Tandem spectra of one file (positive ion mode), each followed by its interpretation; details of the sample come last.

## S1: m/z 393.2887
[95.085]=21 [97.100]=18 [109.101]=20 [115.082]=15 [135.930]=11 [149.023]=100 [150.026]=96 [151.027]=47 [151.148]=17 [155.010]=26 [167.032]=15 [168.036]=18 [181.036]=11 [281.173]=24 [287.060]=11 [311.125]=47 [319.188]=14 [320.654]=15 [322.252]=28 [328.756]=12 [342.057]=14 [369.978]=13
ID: Low-mass fragments fit 151.148 C11H19+, 109.101 C8H13+, 97.100 C7H13+, 95.085 C7H11+. Eluted at 85.0 min.

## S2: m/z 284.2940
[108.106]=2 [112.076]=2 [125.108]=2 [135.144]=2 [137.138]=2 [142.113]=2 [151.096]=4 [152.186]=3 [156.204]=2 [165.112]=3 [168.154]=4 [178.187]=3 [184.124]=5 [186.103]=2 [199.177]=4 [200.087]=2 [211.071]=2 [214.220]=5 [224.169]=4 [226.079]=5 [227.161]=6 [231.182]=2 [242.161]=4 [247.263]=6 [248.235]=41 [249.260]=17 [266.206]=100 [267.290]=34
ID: Best ion formula, uncertain: C18H38NO+. Eluted at 85.6 min.

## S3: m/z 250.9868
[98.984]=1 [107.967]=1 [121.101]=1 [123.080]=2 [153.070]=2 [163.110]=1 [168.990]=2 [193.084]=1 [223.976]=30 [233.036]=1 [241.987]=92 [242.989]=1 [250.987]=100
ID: Reads as inorganic or metal-containing ion. Eluted at 85.4 min.

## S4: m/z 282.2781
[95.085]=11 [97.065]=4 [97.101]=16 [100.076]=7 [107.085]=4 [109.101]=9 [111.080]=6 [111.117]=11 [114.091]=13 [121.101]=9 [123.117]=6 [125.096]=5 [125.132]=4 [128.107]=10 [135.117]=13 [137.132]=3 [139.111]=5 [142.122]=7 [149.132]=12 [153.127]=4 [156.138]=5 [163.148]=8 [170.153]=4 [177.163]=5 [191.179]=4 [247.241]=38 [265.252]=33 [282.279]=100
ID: A weak lead: FA 18:1 amide, C18H35NO, [M+H]+. Eluted at 85.3 min.
Assigned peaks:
m/z 95.085 C7H11+
m/z 97.065 C6H9O+
m/z 97.101 C7H13+
m/z 100.076 C5H10NO+
m/z 107.085 C8H11+
m/z 109.101 C8H13+
m/z 111.080 C7H11O+
m/z 111.117 C8H15+
m/z 114.091 C6H12NO+
m/z 121.101 C9H13+
m/z 123.117 C9H15+
m/z 125.096 C8H13O+
m/z 125.132 C9H17+
m/z 128.107 C7H14NO+
m/z 135.117 C10H15+
m/z 137.132 C10H17+
m/z 139.111 C9H15O+
m/z 142.122 C8H16NO+
m/z 149.132 C11H17+
m/z 153.127 C10H17O+
m/z 156.138 C9H18NO+
m/z 170.153 C10H20NO+
m/z 247.241 C18H31+ (loss of H2O + NH3)
m/z 265.252 C18H33O+ (loss of NH3)
m/z 282.279 C18H36NO+ precursor

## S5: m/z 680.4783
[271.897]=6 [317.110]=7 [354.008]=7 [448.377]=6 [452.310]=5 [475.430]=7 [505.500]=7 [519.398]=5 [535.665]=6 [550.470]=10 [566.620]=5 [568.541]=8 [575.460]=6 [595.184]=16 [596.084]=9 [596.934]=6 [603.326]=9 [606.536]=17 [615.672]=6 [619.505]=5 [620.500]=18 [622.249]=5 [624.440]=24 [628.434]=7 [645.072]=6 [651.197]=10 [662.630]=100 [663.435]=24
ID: Best ion formula, uncertain: C42H67NO4P+. This ion alone may not settle the call. Eluted at 85.3 min.

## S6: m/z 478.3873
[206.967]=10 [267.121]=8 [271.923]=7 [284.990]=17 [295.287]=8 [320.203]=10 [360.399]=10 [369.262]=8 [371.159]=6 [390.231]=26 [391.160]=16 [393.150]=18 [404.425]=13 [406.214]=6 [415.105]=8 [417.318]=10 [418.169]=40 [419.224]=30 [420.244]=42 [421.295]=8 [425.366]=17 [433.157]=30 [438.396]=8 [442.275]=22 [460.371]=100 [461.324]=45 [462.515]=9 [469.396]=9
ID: Best ion formula, uncertain: C29H52NO4+. Eluted at 85.3 min.

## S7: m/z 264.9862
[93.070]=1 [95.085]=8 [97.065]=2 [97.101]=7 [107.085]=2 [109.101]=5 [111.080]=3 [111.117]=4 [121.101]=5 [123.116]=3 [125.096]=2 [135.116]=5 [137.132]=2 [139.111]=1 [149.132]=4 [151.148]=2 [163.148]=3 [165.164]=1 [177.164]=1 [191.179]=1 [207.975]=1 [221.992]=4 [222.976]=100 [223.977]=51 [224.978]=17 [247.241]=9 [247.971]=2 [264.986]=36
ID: Mass differences fit C2H2O to 222.976. Eluted at 85.1 min.

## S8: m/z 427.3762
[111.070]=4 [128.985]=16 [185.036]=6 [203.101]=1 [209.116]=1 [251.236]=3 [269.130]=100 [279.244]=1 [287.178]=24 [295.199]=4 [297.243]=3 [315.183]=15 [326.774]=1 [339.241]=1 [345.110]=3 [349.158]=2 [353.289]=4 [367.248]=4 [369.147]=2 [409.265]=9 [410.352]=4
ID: Best ion formula, uncertain: C26H51O4+. Some main peaks are unassigned, so the spectrum may be mixed. Eluted at 85.5 min.

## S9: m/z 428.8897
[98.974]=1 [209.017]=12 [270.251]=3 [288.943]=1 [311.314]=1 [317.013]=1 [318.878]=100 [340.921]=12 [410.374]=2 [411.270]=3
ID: [M+H]+ of C9H15Cl6O4P, probably Tris(1,3-dichloro-2-propyl) phosphate, O=P(OC(CCl)CCl)(OC(CCl)CCl)OC(CCl)CCl. Class: Organic phosphoric acids and derivatives. A better scan would help confirm this. Eluted at 85.5 min.
Ranked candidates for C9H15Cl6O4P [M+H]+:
Tris(1,3-dichloro-2-propyl) phosphate, O=P(OC(CCl)CCl)(OC(CCl)CCl)OC(CCl)CCl 74%
none of these 26%

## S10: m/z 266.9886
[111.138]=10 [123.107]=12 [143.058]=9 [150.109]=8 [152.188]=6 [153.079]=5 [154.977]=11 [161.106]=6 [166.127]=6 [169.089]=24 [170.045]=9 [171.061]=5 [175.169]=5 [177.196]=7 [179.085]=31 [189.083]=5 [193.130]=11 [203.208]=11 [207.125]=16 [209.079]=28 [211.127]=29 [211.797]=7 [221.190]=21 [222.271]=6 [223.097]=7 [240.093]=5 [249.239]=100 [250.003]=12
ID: Reads as inorganic or metal-containing ion. A better scan would help confirm this. Eluted at 85.2 min.

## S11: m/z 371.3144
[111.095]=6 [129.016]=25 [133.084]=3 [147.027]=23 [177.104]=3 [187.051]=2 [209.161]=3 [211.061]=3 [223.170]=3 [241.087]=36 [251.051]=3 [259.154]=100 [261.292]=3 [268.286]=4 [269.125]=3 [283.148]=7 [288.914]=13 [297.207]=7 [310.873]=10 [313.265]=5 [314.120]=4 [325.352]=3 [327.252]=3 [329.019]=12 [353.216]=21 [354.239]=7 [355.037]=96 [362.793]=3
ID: Ion formula C22H43O4+; adduct and structure open. A better scan would help confirm this. Some main peaks are unassigned, so the spectrum may be mixed. Eluted at 85.3 min.

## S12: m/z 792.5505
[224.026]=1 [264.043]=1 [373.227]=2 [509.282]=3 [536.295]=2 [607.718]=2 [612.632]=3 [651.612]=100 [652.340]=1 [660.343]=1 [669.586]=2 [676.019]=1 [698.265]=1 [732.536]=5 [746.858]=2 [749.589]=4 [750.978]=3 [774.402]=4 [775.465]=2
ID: Best ion formula, uncertain: C45H79NO8P+. Some main peaks are unassigned, so the spectrum may be mixed. Eluted at 85.5 min.

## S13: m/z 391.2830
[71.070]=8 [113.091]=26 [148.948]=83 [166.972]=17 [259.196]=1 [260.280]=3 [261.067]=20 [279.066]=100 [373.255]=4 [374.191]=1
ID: Best ion formula, uncertain: C24H39O4+. A better scan would help confirm this. Some main peaks are unassigned, so the spectrum may be mixed. Eluted at 85.6 min.

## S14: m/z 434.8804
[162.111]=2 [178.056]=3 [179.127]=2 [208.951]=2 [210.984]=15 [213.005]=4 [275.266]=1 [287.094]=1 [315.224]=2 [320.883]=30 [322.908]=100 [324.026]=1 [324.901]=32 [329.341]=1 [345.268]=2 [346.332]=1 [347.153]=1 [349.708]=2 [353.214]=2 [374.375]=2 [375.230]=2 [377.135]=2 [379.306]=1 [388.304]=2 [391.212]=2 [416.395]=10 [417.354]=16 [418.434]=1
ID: Reads as inorganic or metal-containing ion. A better scan would help confirm this. Eluted at 85.1 min.

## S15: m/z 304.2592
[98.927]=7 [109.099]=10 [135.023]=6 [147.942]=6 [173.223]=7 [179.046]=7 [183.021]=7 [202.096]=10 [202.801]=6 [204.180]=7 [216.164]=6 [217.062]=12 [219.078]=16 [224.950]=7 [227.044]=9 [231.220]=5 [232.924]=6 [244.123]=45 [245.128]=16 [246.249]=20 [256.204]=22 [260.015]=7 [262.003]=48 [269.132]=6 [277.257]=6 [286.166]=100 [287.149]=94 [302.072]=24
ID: Ion formula C18H35NNaO+; adduct and structure open. This ion alone may not settle the call. Some main peaks are unassigned, so the spectrum may be mixed. Eluted at 85.0 min.

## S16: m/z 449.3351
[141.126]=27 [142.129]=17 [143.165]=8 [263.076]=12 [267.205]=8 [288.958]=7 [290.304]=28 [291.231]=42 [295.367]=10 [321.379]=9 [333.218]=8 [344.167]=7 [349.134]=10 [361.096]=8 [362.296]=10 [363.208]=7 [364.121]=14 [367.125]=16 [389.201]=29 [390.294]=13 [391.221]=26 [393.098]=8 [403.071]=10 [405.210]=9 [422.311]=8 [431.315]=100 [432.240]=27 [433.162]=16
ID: Best ion formula, uncertain: C26H45N2O4+. A better scan would help confirm this. Eluted at 85.7 min.

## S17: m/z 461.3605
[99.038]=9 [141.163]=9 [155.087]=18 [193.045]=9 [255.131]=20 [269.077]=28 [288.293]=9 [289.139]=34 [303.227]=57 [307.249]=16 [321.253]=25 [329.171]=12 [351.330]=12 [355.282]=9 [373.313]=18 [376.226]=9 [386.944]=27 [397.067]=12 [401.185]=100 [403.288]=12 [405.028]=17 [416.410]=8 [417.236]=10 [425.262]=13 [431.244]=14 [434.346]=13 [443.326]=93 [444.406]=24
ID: Best ion formula, uncertain: C29H49O4+. A better scan would help confirm this. Some main peaks are unassigned, so the spectrum may be mixed. Eluted at 85.5 min.

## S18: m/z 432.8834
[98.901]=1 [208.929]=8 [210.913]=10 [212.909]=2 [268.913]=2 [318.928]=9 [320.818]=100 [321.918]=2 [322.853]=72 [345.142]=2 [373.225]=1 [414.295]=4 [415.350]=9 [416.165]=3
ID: Reads as inorganic or metal-containing ion. A better scan would help confirm this. Eluted at 85.1 min.

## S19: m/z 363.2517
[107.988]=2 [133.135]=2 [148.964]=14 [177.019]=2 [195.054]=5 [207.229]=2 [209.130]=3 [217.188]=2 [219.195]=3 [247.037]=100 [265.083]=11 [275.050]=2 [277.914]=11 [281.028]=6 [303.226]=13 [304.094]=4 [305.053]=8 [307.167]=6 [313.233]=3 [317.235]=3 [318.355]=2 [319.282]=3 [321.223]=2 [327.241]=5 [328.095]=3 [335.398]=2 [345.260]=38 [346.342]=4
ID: Best ion formula, uncertain: C22H35O4+. A better scan would help confirm this. Some main peaks are unassigned, so the spectrum may be mixed. Eluted at 85.2 min.

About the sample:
Organism or sample type: Mus musculus
Acquired on: LTQ Orbitrap Velos
Time: 4 days
Treatment: wild-type West Nile virus
Strain: C57BL/6J
Method: LC-MS/MS lipidomics, positive mode, C18 150 mm
Material: brain cortex
Extract: MPLEx chloroform/methanol, lipid phase
Dataset: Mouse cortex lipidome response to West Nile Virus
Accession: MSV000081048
